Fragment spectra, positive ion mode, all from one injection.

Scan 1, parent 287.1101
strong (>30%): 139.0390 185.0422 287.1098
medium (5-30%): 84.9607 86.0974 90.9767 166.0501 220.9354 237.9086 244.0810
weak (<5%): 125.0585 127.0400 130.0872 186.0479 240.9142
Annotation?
Low-mass fragments fit 86.0974 C5H12N+. Formula: undetermined. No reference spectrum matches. Observed at 1.5 min.

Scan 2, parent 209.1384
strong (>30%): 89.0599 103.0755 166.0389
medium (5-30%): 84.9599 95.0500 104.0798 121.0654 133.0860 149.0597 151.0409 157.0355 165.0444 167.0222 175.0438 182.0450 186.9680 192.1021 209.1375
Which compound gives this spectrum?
[M+H]+ of C9H20O5; best candidate, uncertain: COCCOCCOCCOCCO. Observed at 1.2 min.

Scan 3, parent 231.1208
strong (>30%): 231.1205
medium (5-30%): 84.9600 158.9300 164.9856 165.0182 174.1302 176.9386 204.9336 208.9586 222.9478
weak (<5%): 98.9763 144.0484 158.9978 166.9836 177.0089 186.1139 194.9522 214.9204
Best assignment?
The ion is C9H20NaO5+. Another ion of the same compound would help confirm this. Observed at 1.3 min.

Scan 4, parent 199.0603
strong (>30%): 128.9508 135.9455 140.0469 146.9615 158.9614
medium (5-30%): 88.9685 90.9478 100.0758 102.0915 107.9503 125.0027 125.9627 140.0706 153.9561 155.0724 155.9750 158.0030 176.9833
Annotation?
Ion C9H11O5+, likely [M+H]+ of C9H10O5; structure open. Some main peaks are unassigned, so the spectrum may be mixed. Observed at 1.4 min.

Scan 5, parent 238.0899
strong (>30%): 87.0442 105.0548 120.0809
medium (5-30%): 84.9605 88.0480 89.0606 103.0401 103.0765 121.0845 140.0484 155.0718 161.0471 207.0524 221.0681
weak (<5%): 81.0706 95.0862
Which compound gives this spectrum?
Low-mass fragments fit 120.0809 C8H10N+, 87.0442 C4H7O2+. Possible markers: 120.0809 (phenylalanine immonium). Formula: undetermined. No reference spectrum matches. Observed at 1.4 min.

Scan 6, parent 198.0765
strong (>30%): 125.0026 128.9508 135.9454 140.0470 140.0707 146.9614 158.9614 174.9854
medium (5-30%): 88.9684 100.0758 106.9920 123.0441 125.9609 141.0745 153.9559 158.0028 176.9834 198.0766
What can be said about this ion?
Tentative composition C9H12NO4+. A better scan would help confirm this. Some main peaks are unassigned, so the spectrum may be mixed. Observed at 1.4 min.

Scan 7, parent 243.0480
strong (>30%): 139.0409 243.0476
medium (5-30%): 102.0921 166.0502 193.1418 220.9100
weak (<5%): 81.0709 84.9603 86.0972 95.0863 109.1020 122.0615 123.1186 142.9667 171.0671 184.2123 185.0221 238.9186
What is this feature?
Formula: undetermined. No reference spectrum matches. Observed at 1.4 min.

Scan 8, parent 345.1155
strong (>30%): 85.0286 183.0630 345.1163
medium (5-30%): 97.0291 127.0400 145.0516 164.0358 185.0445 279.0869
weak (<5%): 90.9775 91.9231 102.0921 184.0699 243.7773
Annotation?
Tentative composition C13H22NaO9+. Estimated probability 0.51. Observed at 1.2 min.
Peaks: 85.0286 C4H5O2+ | 97.0291 C5H5O2+ | 127.0400 C6H7O3+ | 183.0630 C7H12NaO4+ | 185.0445 C8H9O5+ | 345.1163 C13H22NaO9+ (precursor)

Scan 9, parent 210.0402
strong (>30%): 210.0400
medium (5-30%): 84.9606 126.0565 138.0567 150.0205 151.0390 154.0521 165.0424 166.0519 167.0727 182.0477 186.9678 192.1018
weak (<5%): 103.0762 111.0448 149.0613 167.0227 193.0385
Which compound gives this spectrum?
The ion is C9H8NO5+. A better scan would help confirm this. Observed at 1.4 min.

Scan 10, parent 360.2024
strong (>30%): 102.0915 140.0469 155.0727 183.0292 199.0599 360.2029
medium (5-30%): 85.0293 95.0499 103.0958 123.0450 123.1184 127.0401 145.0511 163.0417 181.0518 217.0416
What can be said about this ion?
Tentative composition C17H30NO7+. A better scan would help confirm this. Estimated probability 0.78. Observed at 1.3 min.
Peaks: 85.0293 C4H5O2+ | 95.0499 C6H7O+ | 102.0915 C5H12NO+ | 123.0450 C7H7O2+ | 140.0469 C7H8O3+• | 155.0727 C11H9N+• | 181.0518 C12H7NO+• | 183.0292 C8H7O5+ | 199.0599 C9H11O5+ | 360.2029 C17H30NO7+ (precursor)

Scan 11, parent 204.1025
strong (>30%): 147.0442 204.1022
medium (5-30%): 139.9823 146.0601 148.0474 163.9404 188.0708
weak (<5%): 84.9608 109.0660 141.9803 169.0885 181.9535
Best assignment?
Ion C12H14NO2+, likely [M+H]+ of C12H13NO2; structure open. Estimated probability 0.79. Observed at 1.5 min.
Peaks: 146.0601 C9H8NO+ | 147.0442 C9H7O2+ | 188.0708 C11H10NO2+ | 204.1022 C12H14NO2+ (precursor)
Possible structures (probability): N-cyclopropyl-3-(4-hydroxyphenyl)prop-2-enamide, O=C(C=Cc1ccc(O)cc1)NC1CC1 as [M+H]+, p=0.46 | 3-(4-hydroxyphenyl)-N-prop-2-enylprop-2-enamide, C=CCNC(=O)C=Cc1ccc(O)cc1 as [M+H]+, p=0.04 | 3-(4-hydroxyphenyl)-N-[(2R)-2-hydroxypropyl]prop-2-enamide, CC(O)CNC(=O)C=Cc1ccc(O)cc1 as [M+H-H2O]+, p=0.04 | none of these, p=0.46

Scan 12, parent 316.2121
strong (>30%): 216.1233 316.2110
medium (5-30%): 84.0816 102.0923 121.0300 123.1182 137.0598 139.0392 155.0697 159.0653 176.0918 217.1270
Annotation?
[M+H]+ of C16H29NO5; best candidate, uncertain: COC(=O)CCC(=O)OCCN1C(C)(C)CC(O)CC1(C)C. Estimated probability 0.61. Observed at 1.4 min.
Peaks: 84.0816 C5H10N+ | 102.0923 C5H12NO+ | 137.0598 C8H9O2+ | 139.0392 C7H7O3+ | 155.0697 C8H11O3+ | 159.0653 C7H11O4+ | 176.0918 C7H14NO4+ | 216.1233 C10H18NO4+ | 316.2110 C16H30NO5+ (precursor)
Possible structures for C16H29NO5 [M+H]+ (probability): COC(=O)CCC(=O)OCCN1C(C)(C)CC(O)CC1(C)C, p=0.61 | C=C(CC(=O)OC)OOCCN1C(C)(C)CC(O)CC1(C)C, p=0.06 | COC(=O)CCC(=O)OCCN1C(C)(C)CCC(O)C1(C)C, p=0.03 | none of these, p=0.30

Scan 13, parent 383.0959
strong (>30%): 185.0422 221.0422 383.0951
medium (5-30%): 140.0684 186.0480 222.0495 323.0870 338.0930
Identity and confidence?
Ion C15H20NaO10+, likely [M+Na]+ of C15H20O10; structure open. Estimated probability 0.83. Observed at 1.4 min.
Peaks: 185.0422 C6H10NaO5+ | 221.0422 C9H10NaO5+ | 383.0951 C15H20NaO10+ (precursor)
Possible structures for C15H20O10 [M+Na]+ (probability): Benzoic acid + 1O, 2MeO, O-Hex, COc1cc(C(=O)OC2OC(CO)C(O)C(O)C2O)cc(OC)c1O, p=0.07 | Glucosyringic acid, COc1cc(C(=O)O)cc(OC)c1OC1OC(CO)C(O)C(O)C1O, p=0.05 | none of these, p=0.88

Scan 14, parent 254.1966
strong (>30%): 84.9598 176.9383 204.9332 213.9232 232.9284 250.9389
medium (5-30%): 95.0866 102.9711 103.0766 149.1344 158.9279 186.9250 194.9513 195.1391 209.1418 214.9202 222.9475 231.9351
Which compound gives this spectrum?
Tentative composition C11H28NO5+. A better scan would help confirm this. Some main peaks are unassigned, so the spectrum may be mixed. Observed at 1.3 min.

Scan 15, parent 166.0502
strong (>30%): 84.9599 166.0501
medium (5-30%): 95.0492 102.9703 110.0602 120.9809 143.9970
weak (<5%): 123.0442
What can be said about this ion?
Probably not a sample metabolite as such: calcium adduct ion, CaC2H12N3O3+. Estimated probability 0.59. Observed at 1.3 min.

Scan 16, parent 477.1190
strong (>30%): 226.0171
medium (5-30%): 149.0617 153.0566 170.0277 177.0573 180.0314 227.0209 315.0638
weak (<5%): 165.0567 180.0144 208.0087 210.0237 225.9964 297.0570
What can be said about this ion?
Ion C18H25N2O11S+, likely [M+H]+ of C18H24N2O11S; structure open. Estimated probability 0.73. Observed at 1.5 min.
Peaks: 170.0277 C7H8NO2S+ | 180.0144 C4H6NO7+ | 208.0087 C5H6NO8+ | 210.0237 C5H8NO8+ | 226.0171 C9H8NO4S+ | 315.0638 C12H15N2O6S+

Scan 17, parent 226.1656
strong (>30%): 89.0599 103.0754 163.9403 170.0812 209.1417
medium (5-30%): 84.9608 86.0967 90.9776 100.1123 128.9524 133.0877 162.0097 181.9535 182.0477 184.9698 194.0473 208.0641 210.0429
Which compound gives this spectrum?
The ion is C9H24NO5+. Some main peaks are unassigned, so the spectrum may be mixed. Observed at 1.3 min.

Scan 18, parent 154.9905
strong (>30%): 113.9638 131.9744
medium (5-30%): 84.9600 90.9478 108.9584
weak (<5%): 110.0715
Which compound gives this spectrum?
Reads as inorganic or metal-containing ion. Estimated probability 0.80. Observed at 1.4 min.

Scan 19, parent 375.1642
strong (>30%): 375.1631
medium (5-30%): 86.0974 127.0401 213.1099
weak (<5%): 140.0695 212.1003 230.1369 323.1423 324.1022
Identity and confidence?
Mass differences fit C6H10O5 to 213.1099. Low-mass fragments fit 86.0974 C5H12N+. Possible markers: 86.0974 (leucine or isoleucine immonium). Formula: undetermined. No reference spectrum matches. Observed at 1.4 min.

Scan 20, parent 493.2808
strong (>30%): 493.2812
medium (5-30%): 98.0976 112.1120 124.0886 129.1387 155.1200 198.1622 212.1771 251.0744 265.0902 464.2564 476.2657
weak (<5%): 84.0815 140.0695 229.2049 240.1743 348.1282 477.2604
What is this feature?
[M+H]+ of C28H36N4O4; a weak lead is O=C1C2c3cc(ccc3OC2c2ccc(O)cc2)C2CC(O)=NCCCN1CCCCNCCCN2 or something close to it. A better scan would help confirm this. Estimated probability 0.50. Observed at 1.5 min.
Peaks: 84.0815 C5H10N+ | 112.1120 C7H14N+ | 129.1387 C7H17N2+ | 140.0695 C5H8N4O+• | 240.1743 C17H22N+ | 265.0902 C20H11N+• | 464.2564 C27H34N3O4+ | 477.2604 C28H35N3O4+• | 493.2812 C28H37N4O4+ (precursor)
Possible structures for C28H36N4O4 [M+H]+ (probability): O=C1C2c3cc(ccc3OC2c2ccc(O)cc2)C2CC(O)=NCCCN1CCCCNCCCN2, p=0.34 | O=C1CC2NCCCNCCCCN(CCCN1)C(=O)C1c3c(cccc32)OC1c1ccc(O)cc1, p=0.10 | O=C1CC2NCCCNCCCCN(CCCN1)C(=O)C=Cc1ccc(O)c(c1)Oc1ccc2cc1, p=0.05 | none of these, p=0.51

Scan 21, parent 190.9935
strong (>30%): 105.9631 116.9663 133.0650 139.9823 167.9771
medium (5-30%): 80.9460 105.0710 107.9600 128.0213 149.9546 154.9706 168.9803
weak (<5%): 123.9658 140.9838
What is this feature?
Reads as inorganic or metal-containing ion. Estimated probability 0.80. Observed at 1.3 min.

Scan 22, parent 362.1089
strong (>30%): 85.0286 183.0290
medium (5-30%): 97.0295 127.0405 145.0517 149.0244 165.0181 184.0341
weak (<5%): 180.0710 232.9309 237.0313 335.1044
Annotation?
Ion C14H20NO10+, likely [M+NH4]+ of C14H16O10; structure open. Estimated probability 0.74. Observed at 1.4 min.
Peaks: 85.0286 C4H5O2+ | 165.0181 C8H5O4+ | 183.0290 C8H7O5+
Possible structures for C14H16O10 [M+NH4]+ (probability): O=C(O)c1cc(OC2OC(CO)C(O)C(O)C2O)cc(C(=O)O)c1, p=0.30 | none of these, p=0.70

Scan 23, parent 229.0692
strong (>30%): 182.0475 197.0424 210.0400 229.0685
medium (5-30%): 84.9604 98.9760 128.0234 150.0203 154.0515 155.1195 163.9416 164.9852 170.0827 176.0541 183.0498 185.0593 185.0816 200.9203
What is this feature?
Tentative composition C8H14NaO6+. The call may need more than this one scan. Observed at 1.5 min.

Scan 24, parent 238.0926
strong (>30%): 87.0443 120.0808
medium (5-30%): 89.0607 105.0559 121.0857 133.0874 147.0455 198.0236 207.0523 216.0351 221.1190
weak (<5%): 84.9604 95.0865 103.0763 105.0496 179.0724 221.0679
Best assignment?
Tentative composition C8H16NO7+. Observed at 1.5 min.

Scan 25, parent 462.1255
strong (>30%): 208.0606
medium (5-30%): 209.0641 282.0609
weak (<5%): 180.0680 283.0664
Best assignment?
Tentative composition C18H24NO13+. Estimated probability 0.57. Observed at 1.4 min.
Peaks: 208.0606 C10H10NO4+ | 282.0609 C12H12NO7+

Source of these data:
Organism or sample type: Zea mays with Bacillus subtilis
Acquired on: Q-Exactive
Preparation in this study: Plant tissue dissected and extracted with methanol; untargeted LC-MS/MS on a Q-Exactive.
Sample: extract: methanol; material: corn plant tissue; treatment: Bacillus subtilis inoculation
Data set: Corn-Bacillus Interaction V
Accession: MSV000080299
